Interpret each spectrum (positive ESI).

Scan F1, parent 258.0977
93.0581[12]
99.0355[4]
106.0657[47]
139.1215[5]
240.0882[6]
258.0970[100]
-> Neutral losses: H2O to 240.0882. Ranked ion formulas (unconfirmed): C11H16NO6+ 0.54. Top candidate: [M+H]+ of C11H15NO6. If C11H16NO6+: assigned ions: 240.0882 C11H14NO5+, 106.0657 C7H8N+. Observed at 14.8 min. Energy setting: 40.

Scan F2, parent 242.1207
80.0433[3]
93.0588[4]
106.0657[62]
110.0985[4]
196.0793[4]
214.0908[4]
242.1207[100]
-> By mass alone: 106.0657 C7H8N+. Ranked ion formulas (unconfirmed): C12H20NO2S+ 0.28. Observed at 14.9 min. Energy setting: 40.

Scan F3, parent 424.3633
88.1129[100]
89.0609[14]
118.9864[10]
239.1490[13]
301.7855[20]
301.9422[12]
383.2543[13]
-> Ion formula probably C22H50NO6+. Class: Organooxygen compounds. Confidence 0.87. Observed at 14.9 min. Energy setting: 40.

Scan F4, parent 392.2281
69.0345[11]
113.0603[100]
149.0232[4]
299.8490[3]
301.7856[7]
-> Tentatively C=C(C)C(=O)OCCOCCOCCOCCOCCOC(=O)C(=C)C or a related isomer (C18H30O8, [M+NH4]+). Confidence 0.52. Observed at 14.7 min. Energy setting: 40.
Candidates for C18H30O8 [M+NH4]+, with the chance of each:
C=C(C)C(=O)OCCOCCOCCOCCOCCOC(=O)C(=C)C: 37%
other: 63%
Peak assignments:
69.0345 = C4H5O+
113.0603 = C6H9O2+

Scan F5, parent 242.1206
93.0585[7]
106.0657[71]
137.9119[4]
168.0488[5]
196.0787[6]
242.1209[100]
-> By mass alone: 106.0657 C7H8N+. Ranked ion formulas (unconfirmed): C12H20NO2S+ 0.41. Observed at 14.8 min. Energy setting: 40.

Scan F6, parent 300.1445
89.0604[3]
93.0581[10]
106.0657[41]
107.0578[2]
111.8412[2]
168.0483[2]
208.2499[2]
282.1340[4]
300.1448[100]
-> Ranked ion formulas (unconfirmed): C14H22NO6+ 0.88. Top candidate: [M+H]+ of C14H21NO6. If C14H22NO6+: main product ions: 106.0657 C7H8N+, 89.0604 C4H9O2+. Observed at 14.9 min. Energy setting: 40.

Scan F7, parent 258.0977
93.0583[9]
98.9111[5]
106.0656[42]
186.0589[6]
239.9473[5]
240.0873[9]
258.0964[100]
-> Ranked ion formulas (unconfirmed): C11H16NO6+ 0.74. Top candidate: [M+H]+ of C11H15NO6. If C11H16NO6+: fragment formulas: 240.0873 C11H14NO5+, 106.0656 C7H8N+. Observed at 15.0 min. Energy setting: 40.

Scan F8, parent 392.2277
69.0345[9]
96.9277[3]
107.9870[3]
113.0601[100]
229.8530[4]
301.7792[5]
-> Tentatively C=C(C)C(=O)OCCOCCOCCOCCOCCOC(=O)C(=C)C or a related isomer (C18H30O8, [M+NH4]+). Confidence 0.52. Observed at 14.7 min. Energy setting: 40.
Candidates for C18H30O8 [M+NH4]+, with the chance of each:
C=C(C)C(=O)OCCOCCOCCOCCOCCOC(=O)C(=C)C: 37%
other: 63%
Peak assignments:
69.0345 = C4H5O+
113.0601 = C6H9O2+

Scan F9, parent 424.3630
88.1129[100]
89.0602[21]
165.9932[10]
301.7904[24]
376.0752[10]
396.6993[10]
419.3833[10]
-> Ion formula probably C22H50NO6+. Class: Organooxygen compounds. A better scan would help confirm this. Confidence 0.87. Observed at 14.8 min. Energy setting: 40.

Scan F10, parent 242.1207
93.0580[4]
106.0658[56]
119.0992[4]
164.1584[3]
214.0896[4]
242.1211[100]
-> Ion formula probably C12H20NO2S+. A better scan would help confirm this. Confidence 0.85. Observed at 15.0 min. Energy setting: 40.
Peak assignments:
106.0658 = C7H8N+
242.1211 = C12H20NO2S+ (precursor)

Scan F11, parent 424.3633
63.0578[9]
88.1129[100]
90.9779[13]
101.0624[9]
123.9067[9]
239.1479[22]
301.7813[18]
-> Ion formula probably C22H50NO6+. Class: Organooxygen compounds. A better scan would help confirm this. Confidence 0.87. Observed at 14.7 min. Energy setting: 40.

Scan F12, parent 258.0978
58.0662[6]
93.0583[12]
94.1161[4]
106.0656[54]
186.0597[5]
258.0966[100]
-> By mass alone: 106.0656 C7H8N+. Ranked ion formulas (unconfirmed): C11H16NO6+ 0.15. Observed at 14.9 min. Energy setting: 40.

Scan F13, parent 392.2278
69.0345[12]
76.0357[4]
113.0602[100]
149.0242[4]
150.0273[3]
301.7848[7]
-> Tentatively C=C(C)C(=O)OCCOCCOCCOCCOCCOC(=O)C(=C)C or a related isomer (C18H30O8, [M+NH4]+). Confidence 0.52. Observed at 15.0 min. Energy setting: 40.
Candidates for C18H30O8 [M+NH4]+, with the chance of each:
C=C(C)C(=O)OCCOCCOCCOCCOCCOC(=O)C(=C)C: 37%
other: 63%
Peak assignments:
69.0345 = C4H5O+
113.0602 = C6H9O2+

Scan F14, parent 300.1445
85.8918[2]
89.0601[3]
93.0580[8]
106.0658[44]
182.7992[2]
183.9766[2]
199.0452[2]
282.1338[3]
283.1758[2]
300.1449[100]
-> Ranked ion formulas (unconfirmed): C14H22NO6+ 0.89. Top candidate: [M+H]+ of C14H21NO6. If C14H22NO6+: main product ions: 106.0658 C7H8N+, 89.0601 C4H9O2+. Observed at 14.9 min. Energy setting: 40.

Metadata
Organism: Homo sapiens
Acquired on: Thermo Q Exactive HF hybrid Orbitrap
Strain: A549
Time: 4 days
Treatment: mock infection (DMEM only)
Material: A549 cells
Title: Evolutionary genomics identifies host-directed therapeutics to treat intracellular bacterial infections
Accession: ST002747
